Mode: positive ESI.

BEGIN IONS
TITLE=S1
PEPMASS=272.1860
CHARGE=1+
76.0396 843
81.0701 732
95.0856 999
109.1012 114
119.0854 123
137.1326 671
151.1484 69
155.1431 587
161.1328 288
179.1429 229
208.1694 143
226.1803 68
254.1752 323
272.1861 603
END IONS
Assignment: A weak lead: FA 12:1;O amide of glycine, C14H25NO4, [M+H]+. (p = 0.58). Retention time: 234 s.
Fragment ions: 76.0396 = C2H6NO2+; 81.0701 = C6H9+; 95.0856 = C7H11+; 109.1012 = C8H13+; 119.0854 = C9H11+; 137.1326 = C10H17+; 151.1484 = C11H19+; 155.1431 = C10H19O+; 161.1328 = C12H17+; 179.1429 = C12H19O+ (C2H7NO3 lost); 208.1694 = C13H22NO+ (CH2O2 + H2O lost); 226.1803 = C13H24NO2+ (CH2O2 lost); 254.1752 = C14H24NO3+ (H2O lost); 272.1861 = C14H26NO4+ (precursor)

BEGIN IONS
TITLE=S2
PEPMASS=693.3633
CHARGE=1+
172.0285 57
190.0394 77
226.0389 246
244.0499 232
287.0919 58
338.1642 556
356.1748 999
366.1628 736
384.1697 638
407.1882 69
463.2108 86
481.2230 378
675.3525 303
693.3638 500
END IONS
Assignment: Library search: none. Tentative formulas, best first: C39H48F3N4O4+ (score 0.86, explains 98%); C39H50N4NaO6+ (score 0.10, explains 98%). The first would be C39H47F3N4O4 as [M+H]+. Precursor loses H2O to 675.3525. Retention time: 242 s.

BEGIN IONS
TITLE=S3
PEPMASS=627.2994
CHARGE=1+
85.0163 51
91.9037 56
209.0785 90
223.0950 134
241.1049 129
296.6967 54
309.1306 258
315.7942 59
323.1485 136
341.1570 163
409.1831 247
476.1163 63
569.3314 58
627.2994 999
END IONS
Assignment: C29H48NaO13+; most likely C29H48O13 as [M+Na]+. No structure assigned. (p = 0.85). Retention time: 283 s.
Fragment ions: 209.0785 = C9H14NaO4+; 223.0950 = C10H16NaO4+; 241.1049 = C10H18NaO5+; 309.1306 = C14H22NaO6+; 323.1485 = C17H23O6+; 341.1570 = C15H26NaO7+; 409.1831 = C19H30NaO8+; 627.2994 = C29H48NaO13+ (precursor)

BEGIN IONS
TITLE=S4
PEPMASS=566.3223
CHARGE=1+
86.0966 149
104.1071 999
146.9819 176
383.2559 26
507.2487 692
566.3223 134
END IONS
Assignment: A weak lead: LPC 20:4, C28H50NO7P, [M+Na]+. (p = 0.54). Retention time: 283 s.
Fragment ions: 86.0966 = C5H12N+; 104.1071 = C5H14NO+; 146.9819 = C2H5NaO4P+; 507.2487 = C25H41NaO7P+ (C3H9N lost); 566.3223 = C28H50NNaO7P+ (precursor)

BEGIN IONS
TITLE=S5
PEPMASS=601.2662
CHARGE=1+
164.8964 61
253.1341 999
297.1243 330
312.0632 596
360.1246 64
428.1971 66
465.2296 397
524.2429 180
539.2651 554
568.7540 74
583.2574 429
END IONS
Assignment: Best ion formula, uncertain: C33H37N4O7+. (p = 0.86). Retention time: 226 s.
Fragment ions: 253.1341 = C16H17N2O+; 297.1243 = C17H17N2O3+; 360.1246 = C22H18NO4+; 428.1971 = C26H26N3O3+; 465.2296 = C29H29N4O2+; 539.2651 = C32H35N4O4+ (CH2O3 lost); 583.2574 = C33H35N4O6+ (H2O lost)

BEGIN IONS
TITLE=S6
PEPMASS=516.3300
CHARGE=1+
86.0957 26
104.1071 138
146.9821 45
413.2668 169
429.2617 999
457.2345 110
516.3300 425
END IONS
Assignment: C28H47NNaO6+; most likely C28H47NO6 as [M+Na]+. No structure assigned. (p = 0.83). Retention time: 275 s.
Fragment ions: 104.1071 = C5H14NO+; 413.2668 = C24H38NaO4+; 429.2617 = C24H38NaO5+ (C4H9NO lost); 516.3300 = C28H47NNaO6+ (precursor)
Ranked candidates for C28H47NO6 [M+Na]+: 0.12 CC(CCC(=O)N(CCO)CCO)C1CCC2C3C(=O)CC4CC(O)CCC4(C)C3CC(O)C12C (in silico); 0.04 CCOC(=O)CNC(=O)CCC(C)C1CCC2C3C(O)CC4CC(O)CCC4(C)C3CC(O)C12C; 0.84 something else

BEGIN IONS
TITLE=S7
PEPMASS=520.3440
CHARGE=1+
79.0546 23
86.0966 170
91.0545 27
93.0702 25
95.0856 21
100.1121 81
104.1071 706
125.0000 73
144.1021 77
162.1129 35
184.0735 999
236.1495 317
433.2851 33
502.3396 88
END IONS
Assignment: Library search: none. No formula scored well. Small ions: 144.1021 C7H14NO2+, 104.1071 C5H14NO+, 100.1121 C6H14N+, 86.0966 C5H12N+. Often a marker: 104.1071 (choline); isomers are possible. Retention time: 284 s.

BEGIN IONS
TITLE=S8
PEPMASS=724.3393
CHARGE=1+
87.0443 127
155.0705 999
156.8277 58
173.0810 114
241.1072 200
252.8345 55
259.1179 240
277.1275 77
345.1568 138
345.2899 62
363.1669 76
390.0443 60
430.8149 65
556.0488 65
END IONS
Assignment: C32H54NO17+; most likely C32H50O17 as [M+NH4]+. No structure assigned. Likely class: Carboxylic acids and derivatives. This scan alone may not settle the call. (p = 0.89). Retention time: 258 s.
Fragment ions: 87.0443 = C4H7O2+; 155.0705 = C8H11O3+; 173.0810 = C8H13O4+; 241.1072 = C12H17O5+; 259.1179 = C12H19O6+; 277.1275 = C12H21O7+; 345.1568 = C19H23NO5+•
Ranked candidates for C32H50O17 [M+NH4]+: 0.19 CC(O)CC(=O)OC(C)CC(=O)OC(C)CC(=O)OC(C)CC(=O)OC(C)CC(=O)OC(C)CC(=O)OC(C)CC(=O)OC(C)CC(=O)O (in silico); 0.81 something else

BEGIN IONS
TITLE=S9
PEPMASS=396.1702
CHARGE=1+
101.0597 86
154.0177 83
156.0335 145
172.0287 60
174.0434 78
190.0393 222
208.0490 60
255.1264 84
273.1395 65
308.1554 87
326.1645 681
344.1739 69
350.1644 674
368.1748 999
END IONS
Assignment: Likely metal adduct ion. (p = 0.62). Retention time: 249 s.

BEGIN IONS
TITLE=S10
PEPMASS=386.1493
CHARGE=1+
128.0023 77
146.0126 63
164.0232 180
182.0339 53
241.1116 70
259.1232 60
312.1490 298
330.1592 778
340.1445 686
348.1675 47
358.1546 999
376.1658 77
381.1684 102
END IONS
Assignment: Likely metal adduct ion. (p = 0.56). Retention time: 235 s.

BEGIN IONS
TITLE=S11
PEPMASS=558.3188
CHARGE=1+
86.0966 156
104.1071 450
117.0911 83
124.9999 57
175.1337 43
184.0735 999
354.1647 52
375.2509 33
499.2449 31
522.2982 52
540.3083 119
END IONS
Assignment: A weak lead: LPC 20:5;O, C28H48NO8P, [M+H]+. (p = 0.66). Retention time: 236 s.
Fragment ions: 86.0966 = C5H12N+; 104.1071 = C5H14NO+; 117.0911 = C6H13O2+; 124.9999 = C2H6O4P+; 175.1337 = C9H19O3+; 184.0735 = C5H15NO4P+; 522.2982 = C28H45NO6P+ (2 H2O lost); 540.3083 = C28H47NO7P+ (H2O lost)

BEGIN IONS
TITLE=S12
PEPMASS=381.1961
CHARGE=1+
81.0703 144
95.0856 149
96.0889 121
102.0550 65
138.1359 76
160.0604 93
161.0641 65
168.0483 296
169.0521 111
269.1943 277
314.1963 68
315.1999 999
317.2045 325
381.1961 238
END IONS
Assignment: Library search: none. No formula scored well. Small ions: 102.0550 C4H8NO2+, 95.0856 C7H11+, 81.0703 C6H9+. Retention time: 210 s.

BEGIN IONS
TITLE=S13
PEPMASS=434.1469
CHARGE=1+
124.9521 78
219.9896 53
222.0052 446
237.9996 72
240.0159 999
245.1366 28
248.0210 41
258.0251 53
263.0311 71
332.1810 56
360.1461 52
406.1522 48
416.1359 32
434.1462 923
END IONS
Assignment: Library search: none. Tentative formulas, best first: C22H28NO4S2+ (score 0.22, explains 91%). Retention time: 240 s.

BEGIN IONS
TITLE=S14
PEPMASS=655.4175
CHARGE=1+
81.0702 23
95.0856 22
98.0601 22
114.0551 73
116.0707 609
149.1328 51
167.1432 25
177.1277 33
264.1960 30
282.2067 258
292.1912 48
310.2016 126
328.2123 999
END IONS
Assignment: Best ion formula, uncertain: C34H59N2O10+. Another ion of the same compound would help confirm this. (p = 0.90). Retention time: 243 s.
Fragment ions: 114.0551 = C5H8NO2+; 116.0707 = C5H10NO2+; 149.1328 = C11H17+; 282.2067 = C16H28NO3+; 292.1912 = C17H26NO3+; 310.2016 = C17H28NO4+; 328.2123 = C17H30NO5+

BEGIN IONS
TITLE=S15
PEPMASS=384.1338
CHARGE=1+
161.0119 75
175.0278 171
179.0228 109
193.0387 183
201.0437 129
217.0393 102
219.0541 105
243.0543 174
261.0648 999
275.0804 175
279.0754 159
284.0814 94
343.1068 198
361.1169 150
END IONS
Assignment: Likely metal adduct ion. (p = 0.78). Retention time: 201 s.

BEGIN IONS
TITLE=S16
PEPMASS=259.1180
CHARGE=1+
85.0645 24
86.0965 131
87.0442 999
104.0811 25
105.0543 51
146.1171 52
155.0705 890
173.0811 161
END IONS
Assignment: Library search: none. No formula scored well. Small ions: 173.0811 C8H13O4+, 155.0705 C8H11O3+, 105.0543 C4H9O3+, 87.0442 C4H7O2+, 86.0965 C5H12N+. Retention time: 168 s.

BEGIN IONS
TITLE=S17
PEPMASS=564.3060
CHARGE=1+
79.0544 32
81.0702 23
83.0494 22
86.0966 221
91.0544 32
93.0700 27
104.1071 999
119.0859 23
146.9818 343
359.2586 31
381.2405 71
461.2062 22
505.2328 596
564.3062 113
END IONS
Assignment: A weak lead: LPC 20:5, C28H48NO7P, [M+Na]+. (p = 0.66). Retention time: 269 s.
Fragment ions: 86.0966 = C5H12N+; 104.1071 = C5H14NO+; 146.9818 = C2H5NaO4P+; 505.2328 = C25H39NaO7P+ (C3H9N lost); 564.3062 = C28H48NNaO7P+ (precursor)

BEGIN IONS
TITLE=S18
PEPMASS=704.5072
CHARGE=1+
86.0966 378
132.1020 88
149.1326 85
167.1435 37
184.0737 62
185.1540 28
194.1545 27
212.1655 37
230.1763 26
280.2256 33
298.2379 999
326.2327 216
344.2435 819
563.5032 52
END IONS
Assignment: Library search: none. Tentative formulas, best first: C39H71NNaO8+ (score 0.10, explains 95%). Small ions: 149.1326 C11H17+, 132.1020 C6H14NO2+, 86.0966 C5H12N+. Retention time: 267 s.

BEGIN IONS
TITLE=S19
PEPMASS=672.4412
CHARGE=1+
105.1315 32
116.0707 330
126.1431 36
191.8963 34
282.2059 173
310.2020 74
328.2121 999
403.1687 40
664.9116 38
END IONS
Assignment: Best ion formula, uncertain: C34H62N3O10+. Another ion of the same compound would help confirm this. (p = 0.68). Retention time: 244 s.
Fragment ions: 116.0707 = C5H10NO2+; 282.2059 = C16H28NO3+; 310.2020 = C17H28NO4+; 328.2121 = C17H30NO5+

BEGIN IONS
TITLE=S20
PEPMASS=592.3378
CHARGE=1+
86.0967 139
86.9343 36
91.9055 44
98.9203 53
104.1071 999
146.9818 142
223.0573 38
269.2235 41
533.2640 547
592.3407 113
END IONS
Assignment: A weak lead: LPC 22:5, C30H52NO7P, [M+Na]+. (p = 0.57). Retention time: 290 s.
Fragment ions: 86.0967 = C5H12N+; 104.1071 = C5H14NO+; 146.9818 = C2H5NaO4P+; 533.2640 = C27H43NaO7P+ (C3H9N lost); 592.3407 = C30H52NNaO7P+ (precursor)

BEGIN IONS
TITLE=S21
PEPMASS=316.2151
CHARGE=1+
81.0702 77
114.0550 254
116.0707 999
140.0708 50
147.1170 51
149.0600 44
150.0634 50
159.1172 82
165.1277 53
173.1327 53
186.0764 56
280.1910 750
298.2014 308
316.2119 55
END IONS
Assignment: Best ion formula, uncertain: C16H30NO5+. (p = 0.78). Retention time: 208 s.
Fragment ions: 81.0702 = C6H9+; 114.0550 = C5H8NO2+; 116.0707 = C5H10NO2+; 140.0708 = C7H10NO2+; 147.1170 = C11H15+; 149.0600 = C9H9O2+; 159.1172 = C12H15+; 165.1277 = C11H17O+; 173.1327 = C13H17+; 186.0764 = C8H12NO4+; 280.1910 = C16H26NO3+ (2 H2O lost); 298.2014 = C16H28NO4+ (H2O lost); 316.2119 = C16H30NO5+ (precursor)

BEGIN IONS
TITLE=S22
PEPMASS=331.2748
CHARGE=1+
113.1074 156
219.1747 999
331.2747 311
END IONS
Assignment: C21H35N2O+; most likely C21H34N2O as [M+H]+. No structure assigned. Likely class: Benzene and substituted derivatives. (p = 0.72). Retention time: 209 s.
Fragment ions: 113.1074 = C6H13N2+; 219.1747 = C15H23O+; 331.2747 = C21H35N2O+ (precursor)

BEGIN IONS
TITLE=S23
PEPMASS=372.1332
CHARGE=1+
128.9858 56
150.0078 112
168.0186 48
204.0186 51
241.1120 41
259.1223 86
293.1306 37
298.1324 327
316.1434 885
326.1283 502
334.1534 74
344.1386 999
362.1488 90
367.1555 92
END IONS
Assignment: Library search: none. No formula scored well. Precursor loses CO to 344.1386, CH2O2 to 326.1283, C2H2O3 to 298.1324. Retention time: 224 s.

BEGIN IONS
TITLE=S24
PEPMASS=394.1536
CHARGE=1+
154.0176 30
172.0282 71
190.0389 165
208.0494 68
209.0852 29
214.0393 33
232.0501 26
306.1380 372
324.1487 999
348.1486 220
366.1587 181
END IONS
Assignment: Likely metal adduct ion. (p = 0.55). Retention time: 238 s.

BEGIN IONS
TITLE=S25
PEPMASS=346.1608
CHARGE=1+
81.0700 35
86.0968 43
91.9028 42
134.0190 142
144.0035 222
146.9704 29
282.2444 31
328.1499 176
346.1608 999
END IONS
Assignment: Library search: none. Tentative formulas, best first: C16H29NO3PS+ (score 0.11, explains 75%). Precursor loses H2O to 328.1499. Small ions: 86.0968 C5H12N+, 81.0700 C6H9+. Often a marker: 86.0968 (leucine or isoleucine immonium); isomers are possible. Retention time: 231 s.

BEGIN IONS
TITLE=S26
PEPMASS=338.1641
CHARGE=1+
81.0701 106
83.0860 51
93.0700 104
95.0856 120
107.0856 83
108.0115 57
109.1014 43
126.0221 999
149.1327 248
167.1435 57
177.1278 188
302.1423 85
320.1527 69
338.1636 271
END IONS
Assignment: C14H28NO6S+; most likely C14H27NO6S as [M+H]+. No structure assigned. (p = 0.73). Retention time: 197 s.
Fragment ions: 81.0701 = C6H9+; 83.0860 = C6H11+; 93.0700 = C7H9+; 95.0856 = C7H11+; 107.0856 = C8H11+; 108.0115 = C2H6NO2S+; 109.1014 = C8H13+; 126.0221 = C2H8NO3S+; 149.1327 = C11H17+; 167.1435 = C11H19O+; 177.1278 = C12H17O+; 302.1423 = C14H24NO4S+ (2 H2O lost); 320.1527 = C14H26NO5S+ (H2O lost); 338.1636 = C14H28NO6S+ (precursor)

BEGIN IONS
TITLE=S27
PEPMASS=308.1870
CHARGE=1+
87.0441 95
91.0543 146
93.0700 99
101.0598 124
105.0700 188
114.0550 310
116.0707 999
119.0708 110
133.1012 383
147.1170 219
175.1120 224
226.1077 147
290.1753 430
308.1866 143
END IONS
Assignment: C17H26NO4+; most likely C17H25NO4 as [M+H]+. No structure assigned. Likely class: Carboxylic acids and derivatives. (p = 0.84). Retention time: 194 s.
Fragment ions: 87.0441 = C4H7O2+; 91.0543 = C7H7+; 93.0700 = C7H9+; 101.0598 = C5H9O2+; 105.0700 = C8H9+; 114.0550 = C5H8NO2+; 116.0707 = C5H10NO2+; 119.0708 = C5H11O3+; 133.1012 = C10H13+; 147.1170 = C11H15+; 175.1120 = C12H15O+; 226.1077 = C11H16NO4+ (C6H10 lost); 290.1753 = C17H24NO3+ (H2O lost); 308.1866 = C17H26NO4+ (precursor)

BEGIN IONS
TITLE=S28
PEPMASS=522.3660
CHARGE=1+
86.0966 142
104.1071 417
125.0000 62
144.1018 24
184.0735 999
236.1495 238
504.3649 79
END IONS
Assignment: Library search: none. No formula scored well. Small ions: 104.1071 C5H14NO+, 86.0966 C5H12N+. Often a marker: 104.1071 (choline); isomers are possible. Retention time: 298 s.

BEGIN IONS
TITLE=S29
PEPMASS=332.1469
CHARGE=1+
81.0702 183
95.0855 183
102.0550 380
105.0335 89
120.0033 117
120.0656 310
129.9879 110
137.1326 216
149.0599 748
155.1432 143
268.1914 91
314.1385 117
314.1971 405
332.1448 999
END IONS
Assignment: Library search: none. No formula scored well. Small ions: 155.1432 C10H19O+, 137.1326 C10H17+, 120.0656 C4H10NO3+, 102.0550 C4H8NO2+, 95.0855 C7H11+, 81.0702 C6H9+. Retention time: 224 s.

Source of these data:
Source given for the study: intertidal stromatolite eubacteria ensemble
Instrument: Q Exactive
Preparation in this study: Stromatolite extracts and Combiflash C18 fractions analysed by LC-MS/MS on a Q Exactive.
Sample metadata: setting: intertidal pool; material: stromatolite; flag: 7
Project: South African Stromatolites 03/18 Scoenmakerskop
